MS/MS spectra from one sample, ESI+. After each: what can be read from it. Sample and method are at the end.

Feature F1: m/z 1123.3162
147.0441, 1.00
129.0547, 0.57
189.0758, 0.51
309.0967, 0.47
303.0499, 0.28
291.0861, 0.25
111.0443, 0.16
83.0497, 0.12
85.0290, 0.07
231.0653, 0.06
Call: Fragments with one fitting formula: 129.0547 C6H9O3+, 111.0443 C6H7O2+, 85.0290 C4H5O2+, 83.0497 C5H7O+. Formula: undetermined. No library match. RT = 296 s

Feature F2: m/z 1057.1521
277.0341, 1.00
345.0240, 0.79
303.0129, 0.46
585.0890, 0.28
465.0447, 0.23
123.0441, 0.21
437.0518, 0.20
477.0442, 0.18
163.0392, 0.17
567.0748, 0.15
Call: Tentatively O=C1OCC(O)C(C2OC(=O)c3cc(O)c(O)c(O)c3-c3c(O)c(O)c(O)c4c3C(=O)OC2C4c2c(O)cc(O)c3c2OC(c2ccc(O)c(O)c2)C(O)C3)OC(=O)c2cc(O)c(O)c(O)c2-c2c1cc(O)c(O)c2O or a related isomer (C49H36O27, [M+H]+). Class: Tannins. (p = 0.52). RT = 205 s.
Candidates for C49H36O27 [M+H]+, with the chance of each: O=C1OCC(O)C(C2OC(=O)c3cc(O)c(O)c(O)c3-c3c(O)c(O)c(O)c4c3C(=O)OC2C4c2c(O)cc(O)c3c2OC(c2ccc(O)c(O)c2)C(O)C3)OC(=O)c2cc(O)c(O)c(O)c2-c2c1cc(O)c(O)c2O: 15%; O=C1OCC(O)C(C2OC(=O)c3cc(O)c(O)c(O)c3-c3c(O)c(O)c(O)c4c3C(=O)OC2C4c2c(O)cc3c(c2O)CC(O)C(c2ccc(O)c(O)c2)O3)OC(=O)c2cc(O)c(O)c(O)c2-c2c1cc(O)c(O)c2O: 6%; not listed: 79%
Annotated peaks: 585.0890 = C27H21O15+; 477.0442 = C24H13O11+; 465.0447 = C23H13O11+; 437.0518 = C22H13O10+; 345.0240 = C16H9O9+; 277.0341 = C13H9O7+; 163.0392 = C9H7O3+; 123.0441 = C7H7O2+

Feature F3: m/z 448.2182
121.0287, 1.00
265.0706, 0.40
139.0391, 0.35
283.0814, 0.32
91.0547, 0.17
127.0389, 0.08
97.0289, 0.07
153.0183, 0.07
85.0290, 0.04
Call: Tentative composition C20H34NO10+. This ion alone may not settle the call. (p = 0.61). RT = 222 s.
Annotated peaks: 153.0183 = C7H5O4+; 139.0391 = C7H7O3+; 127.0389 = C6H7O3+; 121.0287 = C7H5O2+; 97.0289 = C5H5O2+; 91.0547 = C7H7+

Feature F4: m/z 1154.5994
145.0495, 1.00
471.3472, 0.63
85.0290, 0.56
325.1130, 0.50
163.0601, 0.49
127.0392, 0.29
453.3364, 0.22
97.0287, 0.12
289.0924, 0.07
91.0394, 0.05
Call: Tentative composition C54H92NO25+. This ion alone may not settle the call. (p = 0.75). RT = 346 s.
Annotated peaks: 471.3472 = C30H47O4+; 453.3364 = C30H45O3+; 325.1130 = C12H21O10+; 289.0924 = C12H17O8+; 163.0601 = C6H11O5+; 145.0495 = C6H9O4+; 127.0392 = C6H7O3+; 97.0287 = C5H5O2+; 91.0394 = C3H7O3+; 85.0290 = C4H5O2+

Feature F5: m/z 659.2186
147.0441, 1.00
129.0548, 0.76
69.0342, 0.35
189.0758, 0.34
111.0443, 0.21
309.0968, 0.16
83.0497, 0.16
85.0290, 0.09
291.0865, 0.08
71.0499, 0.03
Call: Tentative composition C29H39O17+. (p = 0.86). RT = 304 s.
Annotated peaks: 309.0968 = C15H17O7+; 291.0865 = C15H15O6+; 189.0758 = C8H13O5+; 147.0441 = C9H7O2+; 129.0548 = C6H9O3+; 111.0443 = C6H7O2+; 85.0290 = C4H5O2+; 83.0497 = C5H7O+; 69.0342 = C4H5O+

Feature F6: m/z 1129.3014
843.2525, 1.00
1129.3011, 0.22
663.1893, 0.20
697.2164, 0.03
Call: Ion C50H58NaO28+, likely [M+Na]+ of C50H58O28; structure open. Class: Flavonoids. This ion alone may not settle the call. (p = 0.88). RT = 304 s.
Annotated peaks: 1129.3011 = precursor; 663.1893 = C29H36NaO16+

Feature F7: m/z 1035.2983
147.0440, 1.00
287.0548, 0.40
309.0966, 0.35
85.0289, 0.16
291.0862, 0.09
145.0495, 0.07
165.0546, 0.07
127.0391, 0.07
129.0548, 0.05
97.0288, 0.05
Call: Tentatively CC1OC(OCC2OC(Oc3c(-c4ccc(O)cc4)oc4cc(O)cc(O)c4c3=O)C(OC(=O)C=Cc3ccc(O)cc3)C(OC3OCC(O)C(O)C3O)C2O)C(O)C(OC2OC(CO)C(O)C(O)C2O)C1O or a related isomer (C47H54O26, [M+H]+). Class: Flavonoids. (p = 0.53). RT = 306 s.
Candidates for C47H54O26 [M+H]+, with the chance of each: CC1OC(OCC2OC(Oc3c(-c4ccc(O)cc4)oc4cc(O)cc(O)c4c3=O)C(OC(=O)C=Cc3ccc(O)cc3)C(OC3OCC(O)C(O)C3O)C2O)C(O)C(OC2OC(CO)C(O)C(O)C2O)C1O: 40%; CC1OC(OCC2OC(Oc3c(-c4ccc(O)cc4)oc4cc(O)cc(O)c4c3=O)C(OC(=O)C=Cc3ccc(O)cc3)C(OC3OC(CO)C(O)C(O)C3O)C2O)C(O)C(OC2OCC(O)C(O)C2O)C1O (in silico): 4%; not listed: 56%
Annotated peaks: 309.0966 = C15H17O7+; 291.0862 = C15H15O6+; 287.0548 = C15H11O6+; 165.0546 = C9H9O3+; 147.0440 = C9H7O2+; 145.0495 = C6H9O4+; 129.0548 = C6H9O3+; 127.0391 = C6H7O3+; 97.0288 = C5H5O2+; 85.0289 = C4H5O2+

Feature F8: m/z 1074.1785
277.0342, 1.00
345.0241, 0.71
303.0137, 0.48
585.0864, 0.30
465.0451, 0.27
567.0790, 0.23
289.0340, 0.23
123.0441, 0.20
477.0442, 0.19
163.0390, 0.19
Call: Tentatively O=C1OCC(O)C(C2OC(=O)c3cc(O)c(O)c(O)c3-c3c(O)c(O)c(O)c4c3C(=O)OC2C4c2c(O)cc(O)c3c2OC(c2ccc(O)c(O)c2)C(O)C3)OC(=O)c2cc(O)c(O)c(O)c2-c2c1cc(O)c(O)c2O or a related isomer (C49H36O27, [M+NH4]+). Class: Tannins. (p = 0.51). RT = 205 s.
Candidates for C49H36O27 [M+NH4]+, with the chance of each: O=C1OCC(O)C(C2OC(=O)c3cc(O)c(O)c(O)c3-c3c(O)c(O)c(O)c4c3C(=O)OC2C4c2c(O)cc(O)c3c2OC(c2ccc(O)c(O)c2)C(O)C3)OC(=O)c2cc(O)c(O)c(O)c2-c2c1cc(O)c(O)c2O: 19%; O=C1OCC(O)C(C2OC(=O)c3cc(O)c(O)c(O)c3-c3c(O)c(O)c(O)c4c3C(=O)OC2C4c2c(O)cc3c(c2O)CC(O)C(c2ccc(O)c(O)c2)O3)OC(=O)c2cc(O)c(O)c(O)c2-c2c1cc(O)c(O)c2O: 3%; not listed: 78%
Annotated peaks: 465.0451 = C23H13O11+; 345.0241 = C16H9O9+; 289.0340 = C14H9O7+; 277.0342 = C13H9O7+; 163.0390 = C9H7O3+; 123.0441 = C7H7O2+

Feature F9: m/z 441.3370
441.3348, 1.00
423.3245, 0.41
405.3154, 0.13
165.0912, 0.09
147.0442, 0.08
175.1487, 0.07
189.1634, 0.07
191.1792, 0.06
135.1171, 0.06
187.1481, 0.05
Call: The ion is C29H45O3+. (p = 1.00). RT = 326 s.
Candidates for C29H44O3 [M+H]+, with the chance of each: CC(C)C1=C2C3CCC4C(C)(CCC5C(C)(C)C(O)CCC54C)C3CCC2(C=O)CC1=O: 25%; CC1CC2C3=CC(=O)C4C5(C)CCC(O)C(C)(C)C5CCC4(C)C3(C)CCC2(C)CC1=O: 9%; CC12CC(C(=O)O)C3C(C1)C1=CCC4C5(C)CCC(O)C(C)(C)C5CCC4(C)C1(C)CC32: 8%; Akebonic Acid, C=C1CCC2(C(=O)O)CCC3(C)C(=CCC4C5(C)CCC(O)C(C)(C)C5CCC43C)C2C1: 7%; not listed: 51%
Annotated peaks: 441.3348 = precursor; 405.3154 = C29H41O+ (loss of 2 H2O); 191.1792 = C14H23+; 189.1634 = C14H21+; 187.1481 = C14H19+; 175.1487 = C13H19+; 165.0912 = C10H13O2+; 147.0442 = C9H7O2+; 135.1171 = C10H15+

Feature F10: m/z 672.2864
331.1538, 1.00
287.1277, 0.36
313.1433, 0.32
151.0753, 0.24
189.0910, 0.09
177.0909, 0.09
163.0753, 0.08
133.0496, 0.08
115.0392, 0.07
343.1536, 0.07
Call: Tentatively COc1cc(C2Oc3c(OC)cc(CCCO)cc3C2COC2OC(COC3OCC(O)(CO)C3O)C(O)C(O)C2O)ccc1O or a related isomer (C31H42O15, [M+NH4]+). Class: 2-arylbenzofuran flavonoids. (p = 0.52). RT = 257 s.
Candidates for C31H42O15 [M+NH4]+, with the chance of each: COc1cc(C2Oc3c(OC)cc(CCCO)cc3C2COC2OC(COC3OCC(O)(CO)C3O)C(O)C(O)C2O)ccc1O: 14%; COc1cc(C2Oc3c(OC)cc(CCCO)cc3C2CO)ccc1OC1OC(COC2OCC(O)(CO)C2O)C(O)C(O)C1O: 4%; not listed: 82%
Annotated peaks: 343.1536 = C20H23O5+; 331.1538 = C19H23O5+; 313.1433 = C19H21O4+; 287.1277 = C17H19O4+; 189.0910 = C12H13O2+; 177.0909 = C11H13O2+; 163.0753 = C10H11O2+; 151.0753 = C9H11O2+; 133.0496 = C5H9O4+; 115.0392 = C5H7O3+

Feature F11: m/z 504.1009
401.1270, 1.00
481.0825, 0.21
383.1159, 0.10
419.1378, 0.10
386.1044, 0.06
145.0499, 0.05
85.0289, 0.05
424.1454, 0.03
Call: Fragments with one fitting formula: 145.0499 C6H9O4+. Formula: undetermined. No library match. RT = 352 s

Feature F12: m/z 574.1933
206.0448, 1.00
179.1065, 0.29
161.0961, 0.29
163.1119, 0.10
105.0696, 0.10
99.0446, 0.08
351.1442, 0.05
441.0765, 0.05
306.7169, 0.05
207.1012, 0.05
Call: Fragments with one fitting formula: 163.1119 C11H15O+, 105.0696 C8H9+, 99.0446 C5H7O2+. Formula candidates: C28H32NO12+ (score 0.36, explains 76%). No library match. RT = 330 s

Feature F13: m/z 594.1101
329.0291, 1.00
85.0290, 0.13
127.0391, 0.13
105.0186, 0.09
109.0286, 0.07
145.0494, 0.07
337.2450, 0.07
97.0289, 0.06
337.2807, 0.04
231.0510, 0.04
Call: Tentative composition C25H24NO16+. (p = 0.72). RT = 327 s.
Annotated peaks: 329.0291 = C16H9O8+; 145.0494 = C6H9O4+; 127.0391 = C6H7O3+; 109.0286 = C6H5O2+; 105.0186 = C3H5O4+; 97.0289 = C5H5O2+; 85.0290 = C4H5O2+

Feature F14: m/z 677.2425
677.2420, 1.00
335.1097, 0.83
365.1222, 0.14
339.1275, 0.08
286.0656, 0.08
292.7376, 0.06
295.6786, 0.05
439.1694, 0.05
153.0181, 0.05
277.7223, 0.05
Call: Tentative composition C31H42NaO15+. (p = 0.83). RT = 282 s.
Annotated peaks: 677.2420 = precursor; 335.1097 = C15H20NaO7+; 153.0181 = C7H5O4+

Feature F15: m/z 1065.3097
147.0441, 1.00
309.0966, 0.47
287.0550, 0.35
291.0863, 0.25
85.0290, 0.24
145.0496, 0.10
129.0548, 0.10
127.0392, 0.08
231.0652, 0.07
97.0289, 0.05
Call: Tentatively CC1OC(OCC2OC(Oc3c(-c4ccc(O)cc4)oc4cc(OC5OC(CO)C(O)C(OC(=O)C=Cc6ccc(O)cc6)C5O)cc(O)c4c3=O)C(O)C(O)C2OC2OC(CO)C(O)C(O)C2O)C(O)C(O)C1O or a related isomer (C48H56O27, [M+H]+). Class: Flavonoids. (p = 0.51). RT = 299 s.
Annotated peaks: 309.0966 = C15H17O7+; 291.0863 = C15H15O6+; 287.0550 = C15H11O6+; 231.0652 = C13H11O4+; 147.0441 = C9H7O2+; 145.0496 = C6H9O4+; 129.0548 = C6H9O3+; 127.0392 = C6H7O3+; 97.0289 = C5H5O2+; 85.0290 = C4H5O2+

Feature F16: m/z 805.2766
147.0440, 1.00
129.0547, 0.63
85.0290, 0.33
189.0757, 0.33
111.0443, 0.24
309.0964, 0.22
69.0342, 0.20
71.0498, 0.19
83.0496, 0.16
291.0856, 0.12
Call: Tentative composition C35H49O21+. (p = 0.58). RT = 312 s.
Annotated peaks: 309.0964 = C15H17O7+; 291.0856 = C15H15O6+; 189.0757 = C8H13O5+; 147.0440 = C9H7O2+; 129.0547 = C6H9O3+; 111.0443 = C6H7O2+; 85.0290 = C4H5O2+; 83.0496 = C5H7O+; 71.0498 = C4H7O+; 69.0342 = C4H5O+

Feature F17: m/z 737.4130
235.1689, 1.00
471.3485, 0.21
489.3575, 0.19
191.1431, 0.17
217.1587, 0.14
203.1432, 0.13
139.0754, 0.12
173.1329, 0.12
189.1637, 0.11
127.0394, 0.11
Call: Fragments with one fitting formula: 173.1329 C13H17+, 139.0754 C8H11O2+, 127.0394 C6H7O3+. Formula: undetermined. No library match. RT = 339 s

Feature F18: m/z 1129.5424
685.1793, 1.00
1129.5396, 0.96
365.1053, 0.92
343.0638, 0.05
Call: Tentative composition C53H86NaO24+. Class: Prenol lipids. (p = 0.81). RT = 360 s.
Annotated peaks: 1129.5396 = precursor; 685.1793 = C24H38NaO21+; 365.1053 = C12H22NaO11+; 343.0638 = C12H16NaO10+

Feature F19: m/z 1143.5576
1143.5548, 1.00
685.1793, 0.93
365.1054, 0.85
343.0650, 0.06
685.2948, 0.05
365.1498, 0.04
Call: Ion C54H88NaO24+, likely [M+Na]+ of C54H88O24; structure open. (p = 0.72). RT = 366 s.
Annotated peaks: 1143.5548 = precursor; 685.1793 = C24H38NaO21+; 365.1054 = C12H22NaO11+

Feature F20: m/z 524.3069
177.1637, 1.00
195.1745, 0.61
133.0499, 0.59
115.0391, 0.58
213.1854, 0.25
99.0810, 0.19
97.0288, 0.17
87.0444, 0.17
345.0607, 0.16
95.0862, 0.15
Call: Tentatively CC(O)C=CC1C(C)CC(OC2OC(COC3OCC(O)(CO)C3O)C(O)C(O)C2O)CC1(C)C or a related isomer (C24H42O11, [M+NH4]+). Class: Prenol lipids. (p = 0.59). RT = 317 s.
Annotated peaks: 213.1854 = C13H25O2+; 195.1745 = C13H23O+; 177.1637 = C13H21+; 133.0499 = C5H9O4+; 115.0391 = C5H7O3+; 99.0810 = C6H11O+; 97.0288 = C5H5O2+; 95.0862 = C7H11+; 87.0444 = C4H7O2+

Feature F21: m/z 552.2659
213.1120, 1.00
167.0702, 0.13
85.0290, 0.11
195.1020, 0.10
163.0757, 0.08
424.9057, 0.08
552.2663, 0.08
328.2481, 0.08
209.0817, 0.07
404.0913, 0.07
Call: Tentative composition C24H42NO13+. (p = 0.79). RT = 222 s.
Annotated peaks: 552.2663 = precursor; 328.2481 = C18H34NO4+; 213.1120 = C11H17O4+; 209.0817 = C11H13O4+; 195.1020 = C11H15O3+; 167.0702 = C9H11O3+; 163.0757 = C10H11O2+; 85.0290 = C4H5O2+

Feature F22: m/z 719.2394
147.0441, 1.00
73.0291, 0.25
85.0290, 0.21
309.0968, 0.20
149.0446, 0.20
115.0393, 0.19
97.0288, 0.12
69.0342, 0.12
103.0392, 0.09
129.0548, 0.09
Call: Tentative composition C31H43O19+. (p = 0.61). RT = 307 s.
Annotated peaks: 309.0968 = C15H17O7+; 149.0446 = C5H9O5+; 147.0441 = C9H7O2+; 129.0548 = C6H9O3+; 115.0393 = C5H7O3+; 103.0392 = C4H7O3+; 97.0288 = C5H5O2+; 85.0290 = C4H5O2+; 73.0291 = C3H5O2+; 69.0342 = C4H5O+

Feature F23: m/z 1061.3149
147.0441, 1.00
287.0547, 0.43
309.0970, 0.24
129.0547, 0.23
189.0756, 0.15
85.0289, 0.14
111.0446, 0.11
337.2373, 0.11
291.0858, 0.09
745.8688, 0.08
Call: Ion C49H57O26+, likely [M+H]+ of C49H56O26; structure open. Class: Flavonoids. (p = 0.85). RT = 329 s.
Candidates for C49H56O26 [M+H]+, with the chance of each: CC(=O)OC1C(C)OC(Oc2cc(O)c3c(=O)c(OC4OC(COC5OC(C)C(O)C(OC6OCC(O)C(O)C6O)C5OC(=O)C=Cc5ccc(O)cc5)C(O)C(O)C4O)c(-c4ccc(O)cc4)oc3c2)C(O)C1O: 7%; CC1OC(OCC2OC(Oc3c(-c4ccc(O)cc4)oc4cc(OC5OC(C)C(O)C(OC6OC(C(=O)O)C(O)C(O)C6O)C5O)cc(O)c4c3=O)C(O)C(OC(=O)C=Cc3ccc(O)cc3)C2O)C(O)C(O)C1C (in silico): 4%; CC(=O)OC1C(C)OC(Oc2cc(O)c3c(=O)c(OC4OC(COC5OC(C)C(OC(=O)C=Cc6ccc(O)cc6)C(OC6OCC(O)C(O)C6O)C5O)C(O)C(O)C4O)c(-c4ccc(O)cc4)oc3c2)C(O)C1O: 4%; not listed: 85%
Annotated peaks: 337.2373 = C20H33O4+; 309.0970 = C15H17O7+; 291.0858 = C15H15O6+; 287.0547 = C15H11O6+; 189.0756 = C8H13O5+; 147.0441 = C9H7O2+; 129.0547 = C6H9O3+; 111.0446 = C6H7O2+; 85.0289 = C4H5O2+

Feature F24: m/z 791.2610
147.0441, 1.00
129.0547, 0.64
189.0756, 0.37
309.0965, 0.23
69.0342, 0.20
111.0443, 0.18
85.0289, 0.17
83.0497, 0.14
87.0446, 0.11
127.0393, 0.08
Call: Tentative composition C34H47O21+. (p = 0.58). RT = 322 s.
Annotated peaks: 309.0965 = C15H17O7+; 189.0756 = C8H13O5+; 147.0441 = C9H7O2+; 129.0547 = C6H9O3+; 127.0393 = C6H7O3+; 111.0443 = C6H7O2+; 87.0446 = C4H7O2+; 85.0289 = C4H5O2+; 83.0497 = C5H7O+; 69.0342 = C4H5O+

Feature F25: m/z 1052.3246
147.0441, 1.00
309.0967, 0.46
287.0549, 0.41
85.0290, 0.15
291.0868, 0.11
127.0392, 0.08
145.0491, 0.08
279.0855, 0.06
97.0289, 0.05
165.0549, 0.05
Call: Tentatively CC1OC(OCC2OC(Oc3c(-c4ccc(O)cc4)oc4cc(O)cc(O)c4c3=O)C(OC(=O)C=Cc3ccc(O)cc3)C(OC3OCC(O)C(O)C3O)C2O)C(O)C(OC2OC(CO)C(O)C(O)C2O)C1O or a related isomer (C47H54O26, [M+NH4]+). (p = 0.51). RT = 306 s.
Annotated peaks: 309.0967 = C15H17O7+; 291.0868 = C15H15O6+; 287.0549 = C15H11O6+; 279.0855 = C14H15O6+; 165.0549 = C9H9O3+; 147.0441 = C9H7O2+; 145.0491 = C6H9O4+; 127.0392 = C6H7O3+; 97.0289 = C5H5O2+; 85.0290 = C4H5O2+

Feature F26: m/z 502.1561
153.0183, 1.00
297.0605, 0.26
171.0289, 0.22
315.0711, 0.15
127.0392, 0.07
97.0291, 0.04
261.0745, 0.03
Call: Tentatively COc1cc(OC2OC(COC(=O)c3cc(O)c(O)c(O)c3)C(O)C(O)C2O)cc(OC)c1O or a related isomer (C21H24O13, [M+NH4]+). Class: Organooxygen compounds. (p = 0.53). RT = 214 s.
Candidates for C21H24O13 [M+NH4]+, with the chance of each: COc1cc(OC2OC(COC(=O)c3cc(O)c(O)c(O)c3)C(O)C(O)C2O)cc(O)c1OC: 8%; COc1cc(OC2OC(COC(=O)c3cc(O)c(O)c(O)c3)C(O)C(O)C2O)cc(OC)c1O: 3%; not listed: 89%
Annotated peaks: 315.0711 = C13H15O9+; 297.0605 = C13H13O8+; 171.0289 = C7H7O5+; 153.0183 = C7H5O4+; 127.0392 = C6H7O3+; 97.0291 = C5H5O2+

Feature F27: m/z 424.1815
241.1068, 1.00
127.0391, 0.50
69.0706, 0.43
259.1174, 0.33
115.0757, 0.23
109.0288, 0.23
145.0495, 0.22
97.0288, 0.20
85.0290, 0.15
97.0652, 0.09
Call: Tentative composition C17H30NO11+. (p = 0.88). RT = 271 s.
Candidates for C17H29NO11 [M+H]+, with the chance of each: Neolinustatin, CCC(C)(C#N)OC1OC(COC2OC(CO)C(O)C(O)C2O)C(O)C(O)C1O: 25%; not listed: 75%
Annotated peaks: 259.1174 = C12H19O6+; 241.1068 = C12H17O5+; 145.0495 = C6H9O4+; 127.0391 = C6H7O3+; 115.0757 = C6H11O2+; 109.0288 = C6H5O2+; 97.0652 = C6H9O+; 97.0288 = C5H5O2+; 85.0290 = C4H5O2+; 69.0706 = C5H9+

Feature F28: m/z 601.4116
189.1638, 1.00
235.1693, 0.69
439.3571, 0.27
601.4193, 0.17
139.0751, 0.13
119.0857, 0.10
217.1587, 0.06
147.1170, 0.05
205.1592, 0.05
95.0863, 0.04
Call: Tentative composition C36H57O7+. A better scan would help confirm this. (p = 0.84). RT = 340 s.
Annotated peaks: 439.3571 = C30H47O2+; 235.1693 = C15H23O2+; 217.1587 = C15H21O+; 205.1592 = C14H21O+; 189.1638 = C14H21+; 147.1170 = C11H15+; 139.0751 = C8H11O2+; 119.0857 = C9H11+

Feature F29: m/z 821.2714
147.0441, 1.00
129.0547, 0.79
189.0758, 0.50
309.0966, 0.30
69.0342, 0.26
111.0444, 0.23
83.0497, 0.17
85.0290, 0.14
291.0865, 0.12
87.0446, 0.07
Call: Fragments with one fitting formula: 129.0547 C6H9O3+, 111.0444 C6H7O2+, 87.0446 C4H7O2+, 83.0497 C5H7O+. Formula: undetermined. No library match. RT = 304 s

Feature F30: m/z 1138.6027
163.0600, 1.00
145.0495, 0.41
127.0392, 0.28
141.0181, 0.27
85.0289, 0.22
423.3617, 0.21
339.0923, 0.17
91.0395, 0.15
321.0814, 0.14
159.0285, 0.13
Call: Tentatively Camellioside D, CC1(C)CCC2(CO)C(O)CC3(C)C(=CCC4C5(C)CCC(OC6OC(C(=O)O)C(O)C(OC7OC(CO)C(O)C(O)C7OC7OC(CO)C(O)C(O)C7O)C6OC6OC(CO)C(O)C(O)C6O)C(C)(C)C5CCC43C)C2C1 or a related isomer (C54H88O24, [M+NH4]+). Class: Prenol lipids. (p = 0.52). RT = 366 s.
Annotated peaks: 423.3617 = C30H47O+; 339.0923 = C12H19O11+; 321.0814 = C12H17O10+; 163.0600 = C6H11O5+; 159.0285 = C6H7O5+; 145.0495 = C6H9O4+; 141.0181 = C6H5O4+; 127.0392 = C6H7O3+; 91.0395 = C3H7O3+; 85.0289 = C4H5O2+

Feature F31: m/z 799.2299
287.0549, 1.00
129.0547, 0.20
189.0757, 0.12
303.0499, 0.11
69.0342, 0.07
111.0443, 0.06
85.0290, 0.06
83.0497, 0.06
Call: Tentatively CC(=O)OC1C(C)OC(OCC2OC(Oc3c(-c4ccc(O)cc4)oc4cc(O)cc(O)c4c3=O)C(OC3OC(CO)C(O)C(O)C3O)C(O)C2O)C(O)C1O or a related isomer (C35H42O21, [M+H]+). Class: Flavonoids. (p = 0.53). RT = 269 s.
Candidates for C35H42O21 [M+H]+, with the chance of each: CC(=O)OC1C(C)OC(OCC2OC(Oc3c(-c4ccc(O)cc4)oc4cc(O)cc(O)c4c3=O)C(OC3OC(CO)C(O)C(O)C3O)C(O)C2O)C(O)C1O: 8%; CC(=O)OC1C(C)OC(OC2C(Oc3c(-c4ccc(O)cc4)oc4cc(OC5OC(CO)C(O)C(O)C5O)cc(O)c4c3=O)OC(CO)C(O)C2O)C(O)C1O (in silico): 5%; not listed: 87%
Annotated peaks: 303.0499 = C15H11O7+; 287.0549 = C15H11O6+; 189.0757 = C8H13O5+; 129.0547 = C6H9O3+; 111.0443 = C6H7O2+; 85.0290 = C4H5O2+; 83.0497 = C5H7O+; 69.0342 = C4H5O+

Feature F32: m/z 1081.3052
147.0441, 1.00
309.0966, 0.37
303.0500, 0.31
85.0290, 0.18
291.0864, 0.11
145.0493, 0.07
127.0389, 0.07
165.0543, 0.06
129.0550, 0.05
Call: Tentatively CC1OC(OCC2OC(Oc3c(-c4ccc(O)c(O)c4)oc4cc(O)cc(O)c4c3=O)C(OC(=O)C=Cc3ccc(O)cc3)C(OC3OC(CO)C(O)C(O)C3O)C2O)C(O)C(OC2OC(CO)C(O)C(O)C2O)C1O or a related isomer (C48H56O28, [M+H]+). (p = 0.53). RT = 291 s.
Candidates for C48H56O28 [M+H]+, with the chance of each: CC1OC(OCC2OC(Oc3c(-c4ccc(O)c(O)c4)oc4cc(O)cc(O)c4c3=O)C(OC(=O)C=Cc3ccc(O)cc3)C(OC3OC(CO)C(O)C(O)C3O)C2O)C(O)C(OC2OC(CO)C(O)C(O)C2O)C1O: 11%; not listed: 89%
Annotated peaks: 309.0966 = C15H17O7+; 303.0500 = C15H11O7+; 291.0864 = C15H15O6+; 165.0543 = C9H9O3+; 147.0441 = C9H7O2+; 145.0493 = C6H9O4+; 129.0550 = C6H9O3+; 127.0389 = C6H7O3+; 85.0290 = C4H5O2+

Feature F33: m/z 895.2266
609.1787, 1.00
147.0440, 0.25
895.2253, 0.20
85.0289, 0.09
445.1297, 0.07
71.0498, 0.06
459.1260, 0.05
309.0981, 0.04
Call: Tentatively camellikaempferoside A, CC1OC(OCC2OC(Oc3c(-c4ccc(O)cc4)oc4cc(O)cc(O)c4c3=O)C(OC(=O)C=Cc3ccc(O)cc3)C(OC3OCC(O)C(O)C3O)C2O)C(O)C(O)C1O or a related isomer (C41H44O21, [M+Na]+). Class: Flavonoids. (p = 0.52). RT = 317 s.
Candidates for C41H44O21 [M+Na]+, with the chance of each: camellikaempferoside A, CC1OC(OCC2OC(Oc3c(-c4ccc(O)cc4)oc4cc(O)cc(O)c4c3=O)C(OC(=O)C=Cc3ccc(O)cc3)C(OC3OCC(O)C(O)C3O)C2O)C(O)C(O)C1O: 52%; not listed: 48%
Annotated peaks: 895.2253 = precursor; 609.1787 = C26H34NaO15+; 459.1260 = C21H24NaO10+; 445.1297 = C26H21O7+; 309.0981 = C15H17O7+; 147.0440 = C9H7O2+; 85.0289 = C4H5O2+; 71.0498 = C4H7O+

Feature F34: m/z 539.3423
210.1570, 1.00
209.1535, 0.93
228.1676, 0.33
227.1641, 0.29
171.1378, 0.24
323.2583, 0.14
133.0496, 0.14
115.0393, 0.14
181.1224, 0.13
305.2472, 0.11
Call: Fragments with one fitting formula: 171.1378 C10H19O2+, 133.0496 C5H9O4+, 115.0393 C5H7O3+. Formula: undetermined. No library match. RT = 260 s

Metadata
Organism: Neolitsea sericea
MS platform: Orbitrap Fusion
Run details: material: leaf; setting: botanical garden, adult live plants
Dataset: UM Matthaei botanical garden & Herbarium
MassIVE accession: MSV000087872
